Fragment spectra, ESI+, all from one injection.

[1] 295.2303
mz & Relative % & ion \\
279.222 & 2 &  \\
278.222 & 23 &  \\
277.217 & 100 & C18H29O2+ \\
260.209 & 1 &  \\
259.204 & 4 &  \\
249.224 & 2 &  \\
161.133 & 2 &  \\
151.117 & 16 &  \\
149.132 & 3 &  \\
147.119 & 4 &  \\
135.109 & 4 &  \\
133.104 & 9 &  \\
131.087 & 3 &  \\
129.068 & 3 &  \\
125.096 & 9 & C8H13O+ \\
123.112 & 6 &  \\
121.097 & 9 &  \\
119.085 & 8 & C9H11+ \\
117.070 & 4 &  \\
111.081 & 5 & C7H11O+ \\
110.102 & 2 &  \\
109.094 & 17 &  \\
108.089 & 3 &  \\
107.087 & 28 & C8H11+ \\
106.078 & 1 &  \\
105.069 & 24 & C8H9+ \\
103.055 & 2 &  \\
97.068 & 3 &  \\
96.059 & 1 &  \\
95.051 & 18 &  \\
94.066 & 2 &  \\
93.067 & 11 &  \\
91.052 & 15 &  \\
Annotation: Composition C18H31O3+; not identified further. RT = 24.3 min

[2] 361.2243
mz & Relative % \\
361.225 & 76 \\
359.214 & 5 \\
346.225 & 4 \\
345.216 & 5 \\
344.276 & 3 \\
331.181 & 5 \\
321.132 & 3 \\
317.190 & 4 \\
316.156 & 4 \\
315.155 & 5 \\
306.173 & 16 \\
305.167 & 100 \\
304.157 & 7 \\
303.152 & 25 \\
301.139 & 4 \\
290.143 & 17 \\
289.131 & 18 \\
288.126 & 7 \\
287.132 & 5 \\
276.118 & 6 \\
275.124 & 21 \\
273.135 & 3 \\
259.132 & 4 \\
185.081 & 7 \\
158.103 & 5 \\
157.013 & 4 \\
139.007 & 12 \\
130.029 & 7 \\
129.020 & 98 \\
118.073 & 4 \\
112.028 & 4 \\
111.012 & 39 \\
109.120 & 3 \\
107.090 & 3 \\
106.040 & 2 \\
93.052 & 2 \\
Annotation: Tentative composition C18H33O7+. Some main peaks are unassigned, so the spectrum may be mixed. RT = 25.0 min

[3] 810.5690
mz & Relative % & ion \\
810.564 & 100 & C41H80NO14+ (precursor) \\
796.546 & 1 &  \\
795.542 & 6 &  \\
794.532 & 25 & C40H76NO14+ \\
793.535 & 13 & C41H77O14+ \\
776.352 & 1 &  \\
749.495 & 1 &  \\
667.412 & 1 &  \\
661.456 & 1 & C35H65O11+ \\
544.168 & 1 &  \\
518.293 & 1 &  \\
516.316 & 3 &  \\
485.277 & 1 &  \\
453.284 & 2 &  \\
451.203 & 2 & C16H35O14+ \\
447.292 & 1 &  \\
441.253 & 1 &  \\
439.246 & 1 & C27H35O5+ \\
423.310 & 2 & C25H43O5+ \\
415.254 & 1 & C18H39O10+ \\
397.243 & 3 & C18H37O9+ \\
391.211 & 1 & C22H31O6+ \\
384.212 & 1 &  \\
383.204 & 1 &  \\
382.268 & 1 &  \\
375.185 & 1 & C14H31O11+ \\
336.258 & 2 &  \\
335.262 & 2 &  \\
327.200 & 1 &  \\
309.188 & 3 &  \\
293.233 & 1 & C15H33O5+ \\
292.248 & 1 & C15H34NO4+ \\
291.233 & 6 & C19H31O2+ \\
135.079 & 1 & C9H11O+ \\
133.089 & 2 &  \\
121.063 & 2 &  \\
Annotation: Tentative composition C41H80NO14+. RT = 25.2 min

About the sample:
Acquired on: micrOTOF-Q II
Preparation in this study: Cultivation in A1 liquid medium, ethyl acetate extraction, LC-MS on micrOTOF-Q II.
Study design: Marine bacterial isolates were grown in A1 liquid medium and extracted with ethyl acetate for molecular networking. The runs cover different isolates plus a medium control.
Medium: A1 liquid medium
Run type: medium control
Material: culture extract
Extract: ethyl acetate
Data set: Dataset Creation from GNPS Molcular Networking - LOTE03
